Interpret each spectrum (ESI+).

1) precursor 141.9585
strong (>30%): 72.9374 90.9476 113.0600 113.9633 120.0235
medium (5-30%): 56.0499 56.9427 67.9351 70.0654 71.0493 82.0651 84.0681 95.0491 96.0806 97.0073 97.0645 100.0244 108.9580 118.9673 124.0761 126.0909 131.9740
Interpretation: Reads as iron adduct ion (FeC3H4NO2+). RT 38 s.

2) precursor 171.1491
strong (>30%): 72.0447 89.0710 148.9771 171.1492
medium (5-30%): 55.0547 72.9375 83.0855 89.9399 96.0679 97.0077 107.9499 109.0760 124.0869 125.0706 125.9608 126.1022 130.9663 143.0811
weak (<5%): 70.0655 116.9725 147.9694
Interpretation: Tentatively 3-Cyclohexyl-1,1-dimethylurea, CN(C)C(=O)NC1CCCCC1 (C9H18N2O, [M+H]+). RT 40 s.
Structure candidates for C9H18N2O [M+H]+, most likely first: 58% 3-Cyclohexyl-1,1-dimethylurea, CN(C)C(=O)NC1CCCCC1 | 42% something else
Assigned peaks: 55.0547: C4H7+ (loss of C5H12N2O) | 70.0655: C4H8N+ (loss of C5H11NO) | 72.0447: C3H6NO+ (loss of C6H13N) | 83.0855: C6H11+ (loss of C3H8N2O) | 89.0710: C3H9N2O+ (loss of C6H10) | 109.0760: C6H9N2+ (loss of C3H10O) | 171.1492: C9H19N2O+ (precursor)

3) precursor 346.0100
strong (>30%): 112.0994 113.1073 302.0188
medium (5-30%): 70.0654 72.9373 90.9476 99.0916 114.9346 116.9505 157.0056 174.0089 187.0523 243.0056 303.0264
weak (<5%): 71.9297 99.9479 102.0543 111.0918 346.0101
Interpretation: Reads as iron adduct ion (FeC10H14N2O8+). RT 42 s.

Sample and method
Source: Homo sapiens
MS platform: Q Exactive
Study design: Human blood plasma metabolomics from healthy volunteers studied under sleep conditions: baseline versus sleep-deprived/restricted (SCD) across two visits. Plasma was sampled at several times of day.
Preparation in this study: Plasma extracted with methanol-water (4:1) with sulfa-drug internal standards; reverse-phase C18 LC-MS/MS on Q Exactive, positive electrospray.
This injection: method: C18 positive mode Q Exactive; extract: methanol-water (4:1); time: Visit1; material: blood plasma; sampling clock time: 5:20; clinical group: sleep deprivation
Data set: ONR Primary - Human-Plasma
Tags: GNPS, metabolomics, sleep, humans
